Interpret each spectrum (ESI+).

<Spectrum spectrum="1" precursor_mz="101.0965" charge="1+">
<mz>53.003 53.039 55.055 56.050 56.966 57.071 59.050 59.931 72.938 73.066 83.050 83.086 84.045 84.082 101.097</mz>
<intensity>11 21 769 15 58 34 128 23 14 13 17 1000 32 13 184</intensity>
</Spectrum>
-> Likely formula C6H12O ([M+H]+, ion C6H13O+). (p = 0.74). Retention time: 4.8 min.
Peak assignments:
  101.097 precursor
  83.086 C6H11+ loss of H2O
  59.050 C3H7O+ loss of C3H6
  55.055 C4H7+ loss of C2H6O

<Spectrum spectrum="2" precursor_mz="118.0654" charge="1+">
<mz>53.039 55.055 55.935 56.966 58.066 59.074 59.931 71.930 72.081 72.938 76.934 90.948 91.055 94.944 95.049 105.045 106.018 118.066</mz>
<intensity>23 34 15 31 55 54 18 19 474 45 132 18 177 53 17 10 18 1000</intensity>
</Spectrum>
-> The ion is C8H8N+. Retention time: 4.8 min.

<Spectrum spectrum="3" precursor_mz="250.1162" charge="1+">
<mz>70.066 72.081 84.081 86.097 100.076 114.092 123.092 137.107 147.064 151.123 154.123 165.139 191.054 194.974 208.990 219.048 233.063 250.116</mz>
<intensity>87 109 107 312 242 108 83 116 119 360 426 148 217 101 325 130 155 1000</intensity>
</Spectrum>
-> Likely formula C10H17N3O3 ([M+Na]+, ion C10H17N3NaO3+). Likely class: Carboxylic acids and derivatives. This ion alone may not settle the call. (p = 0.84). Retention time: 4.8 min.
Peak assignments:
  250.116 precursor
  154.123 C9H16NO+ loss of CHN2NaO2
  151.123 C9H15N2+ loss of CH2NNaO3
  137.107 C8H13N2+ loss of C2H4NNaO3
  123.092 C7H11N2+ loss of C3H6NNaO3
  114.092 C6H12NO+ loss of C4H5N2NaO2
  100.076 C5H10NO+ loss of C5H7N2NaO2
  86.097 C5H12N+ loss of C5H5N2NaO3
  84.081 C5H10N+ loss of C5H7N2NaO3
  72.081 C4H10N+ loss of C6H7N2NaO3
  70.066 C4H8N+ loss of C6H9N2NaO3

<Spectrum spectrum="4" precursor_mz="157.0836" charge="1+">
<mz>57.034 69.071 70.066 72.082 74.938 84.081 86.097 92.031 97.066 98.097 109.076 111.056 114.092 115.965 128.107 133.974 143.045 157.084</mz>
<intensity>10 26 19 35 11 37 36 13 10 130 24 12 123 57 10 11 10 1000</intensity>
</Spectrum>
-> Low-mass fragments fit 111.056 C5H7N2O+, 109.076 C6H9N2+, 84.081 C5H10N+. Possible markers: 84.081 (lysine or pipecolate immonium). No formula scored well. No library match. Retention time: 4.8 min.

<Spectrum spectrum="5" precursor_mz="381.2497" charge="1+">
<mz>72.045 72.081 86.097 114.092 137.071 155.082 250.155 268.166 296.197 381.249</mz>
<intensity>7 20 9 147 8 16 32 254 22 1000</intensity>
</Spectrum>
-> Tentative composition C19H33N4O4+. This ion alone may not settle the call. Retention time: 4.8 min.

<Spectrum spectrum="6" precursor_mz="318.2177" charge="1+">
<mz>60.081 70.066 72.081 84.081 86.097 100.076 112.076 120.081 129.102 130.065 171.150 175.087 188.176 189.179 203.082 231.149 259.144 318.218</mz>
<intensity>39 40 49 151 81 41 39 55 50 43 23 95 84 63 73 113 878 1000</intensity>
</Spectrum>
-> Mass differences fit C3H9N to 259.144. Low-mass fragments fit 129.102 C6H13N2O+, 120.081 C8H10N+, 86.097 C5H12N+, 84.081 C5H10N+, 72.081 C4H10N+. Possible markers: 84.081 (lysine or pipecolate immonium). No formula scored well. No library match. Retention time: 4.8 min.

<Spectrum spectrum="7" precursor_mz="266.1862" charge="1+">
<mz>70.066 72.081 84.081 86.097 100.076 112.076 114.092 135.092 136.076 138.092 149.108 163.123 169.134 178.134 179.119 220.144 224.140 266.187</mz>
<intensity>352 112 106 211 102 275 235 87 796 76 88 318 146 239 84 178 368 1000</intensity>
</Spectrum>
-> Mass differences fit C3H6 to 224.140, C2H6O to 220.144. Low-mass fragments fit 169.134 C9H17N2O+, 149.108 C9H13N2+, 138.092 C8H12NO+, 136.076 C8H10NO+, 135.092 C8H11N2+, 114.092 C6H12NO+, 112.076 C6H10NO+, 100.076 C5H10NO+, 86.097 C5H12N+, 84.081 C5H10N+, 72.081 C4H10N+, 70.066 C4H8N+. Possible markers: 136.076 (tyrosine immonium), 86.097 (leucine or isoleucine immonium), 70.066 (proline immonium). No formula scored well. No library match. Retention time: 4.9 min.

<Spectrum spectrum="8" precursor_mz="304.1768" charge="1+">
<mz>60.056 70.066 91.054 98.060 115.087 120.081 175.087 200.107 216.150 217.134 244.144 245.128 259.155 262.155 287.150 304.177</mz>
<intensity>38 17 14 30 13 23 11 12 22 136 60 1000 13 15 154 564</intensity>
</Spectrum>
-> Tentatively N=C(N)NCCCC1NC(=O)C(Cc2ccccc2)NC1=O or a related isomer (C15H21N5O2, [M+H]+). Likely class: Carboxylic acids and derivatives. (p = 0.53). Retention time: 4.9 min.
Peak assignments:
  304.177 precursor
  245.128 C12H15N5O+•
  217.134 C13H17N2O+ loss of C2H5N3O
Structure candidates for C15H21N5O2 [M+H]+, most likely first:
  N=C(N)NCCCC1NC(=O)C(Cc2ccccc2)NC1=O (53%)
  something else (47%)

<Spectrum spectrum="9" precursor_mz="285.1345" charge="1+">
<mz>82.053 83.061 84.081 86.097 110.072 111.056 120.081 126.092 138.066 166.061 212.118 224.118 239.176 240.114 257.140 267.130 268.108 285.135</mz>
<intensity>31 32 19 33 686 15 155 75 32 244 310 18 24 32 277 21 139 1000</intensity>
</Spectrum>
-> Likely formula C15H16N4O2 ([M+H]+, ion C15H17N4O2+). Likely class: Carboxylic acids and derivatives. (p = 0.84). Retention time: 4.9 min.
Peak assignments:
  285.135 precursor
  240.114 C14H14N3O+ loss of CH3NO
  212.118 C13H14N3+ loss of C2H3NO2
  166.061 C7H8N3O2+ loss of C8H9N
  138.066 C6H8N3O+ loss of C9H9NO
  126.092 C7H12NO+ loss of C8H5N3O
  120.081 C8H10N+ loss of C7H7N3O2
  110.072 C5H8N3+ loss of C10H9NO2
  86.097 C5H12N+ loss of C10H5N3O2
  83.061 C4H7N2+
Structure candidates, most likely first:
  CYCLO(-HIS-PHE), O=C1NC(Cc2cnc[nH]2)C(=O)NC1Cc1ccccc1 as [M+H]+ (61%)
  Phe-his, NC(Cc1ccccc1)C(=O)NC(Cc1cnc[nH]1)C(=O)O as [M+H-H2O]+ (9%)
  something else (30%)

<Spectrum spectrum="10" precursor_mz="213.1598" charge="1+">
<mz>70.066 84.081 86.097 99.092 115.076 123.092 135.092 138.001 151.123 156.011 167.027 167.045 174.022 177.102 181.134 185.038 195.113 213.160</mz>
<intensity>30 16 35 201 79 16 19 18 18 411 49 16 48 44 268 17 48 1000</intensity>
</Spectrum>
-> Likely formula C11H20N2O2 ([M+H]+, ion C11H21N2O2+). Retention time: 4.9 min.

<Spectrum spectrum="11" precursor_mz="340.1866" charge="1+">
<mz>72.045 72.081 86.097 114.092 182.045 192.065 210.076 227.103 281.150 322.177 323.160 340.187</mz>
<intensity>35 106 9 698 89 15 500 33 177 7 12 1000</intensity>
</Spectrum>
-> Tentative composition C16H26N3O5+. (p = 0.68). Retention time: 4.9 min.
Peak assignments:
  340.187 precursor
  227.103 C10H15N2O4+ loss of C6H11NO
  210.076 C10H12NO4+ loss of C6H14N2O
  182.045 C8H8NO4+ loss of C8H18N2O
  114.092 C6H12NO+
  72.081 C4H10N+
  72.045 C3H6NO+

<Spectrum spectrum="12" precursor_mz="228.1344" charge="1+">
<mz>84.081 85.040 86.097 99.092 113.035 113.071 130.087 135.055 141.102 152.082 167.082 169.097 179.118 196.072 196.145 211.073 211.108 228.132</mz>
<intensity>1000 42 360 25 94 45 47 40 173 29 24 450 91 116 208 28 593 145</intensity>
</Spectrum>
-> Tentative composition C10H18N3O3+. Likely class: Carboxylic acids and derivatives. (p = 0.85). Retention time: 4.9 min.
Peak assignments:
  211.108 C10H15N2O3+ loss of NH3
  169.097 C8H13N2O2+ loss of C2H5NO
  141.102 C7H13N2O+ loss of C3H5NO2
  135.055 C7H7N2O+ loss of C3H11NO2
  130.087 C6H12NO2+ loss of C4H6N2O
  113.071 C5H9N2O+ loss of C5H9NO2
  113.035 C4H5N2O2+ loss of C6H13NO
  86.097 C5H12N+ loss of C5H6N2O3
  85.040 C3H5N2O+ loss of C7H13NO2
  84.081 C5H10N+ loss of C5H8N2O3

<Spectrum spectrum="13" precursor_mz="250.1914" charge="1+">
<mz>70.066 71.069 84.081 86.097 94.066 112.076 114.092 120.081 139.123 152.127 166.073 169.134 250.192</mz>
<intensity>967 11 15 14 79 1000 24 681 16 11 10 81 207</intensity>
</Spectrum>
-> Likely formula C14H23N3O ([M+H]+, ion C14H24N3O+). (p = 0.78). Retention time: 4.9 min.
Peak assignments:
  250.192 precursor
  169.134 C9H17N2O+ loss of C5H7N
  120.081 C8H10N+ loss of C6H14N2O
  112.076 C6H10NO+ loss of C8H14N2
  94.066 C6H8N+ loss of C8H16N2O
  70.066 C4H8N+ loss of C10H16N2O

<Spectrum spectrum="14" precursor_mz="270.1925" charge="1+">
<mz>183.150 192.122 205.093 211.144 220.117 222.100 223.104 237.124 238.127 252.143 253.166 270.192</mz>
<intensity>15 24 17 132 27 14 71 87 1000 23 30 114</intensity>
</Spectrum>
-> The ion is C12H24N5O2+. This scan alone may not settle the call. Some main peaks are unassigned, so the spectrum may be mixed. Retention time: 5.0 min.

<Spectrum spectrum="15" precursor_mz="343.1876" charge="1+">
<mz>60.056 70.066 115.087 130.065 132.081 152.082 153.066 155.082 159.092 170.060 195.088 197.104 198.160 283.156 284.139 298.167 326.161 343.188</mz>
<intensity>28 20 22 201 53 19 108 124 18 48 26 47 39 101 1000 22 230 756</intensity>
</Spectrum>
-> Tentatively NC(N)=NCCCC1NC(=O)C(Cc2c[nH]c3ccccc23)NC1=O or a related isomer (C17H22N6O2, [M+H]+). Likely class: Indoles and derivatives. (p = 0.55). Retention time: 5.0 min.
Peak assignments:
  343.188 precursor
  284.139 C14H16N6O+•
  197.104 C8H13N4O2+ loss of C9H10N2
  170.060 C11H8NO+ loss of C6H15N5O
  155.082 C7H11N2O2+ loss of C10H12N4
  153.066 C7H9N2O2+ loss of C10H14N4
  132.081 C9H10N+
  130.065 C9H8N+
Structure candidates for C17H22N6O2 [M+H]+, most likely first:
  NC(N)=NCCCC1NC(=O)C(Cc2c[nH]c3ccccc23)NC1=O (55%)
  something else (45%)

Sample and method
Organism: Caenorhabditis elegans
MS platform: Q Exactive HF
Genotype: glo-1 null mutant
Method: MS2 acquisition: top5
Material: spent medium (exo-metabolome)
Data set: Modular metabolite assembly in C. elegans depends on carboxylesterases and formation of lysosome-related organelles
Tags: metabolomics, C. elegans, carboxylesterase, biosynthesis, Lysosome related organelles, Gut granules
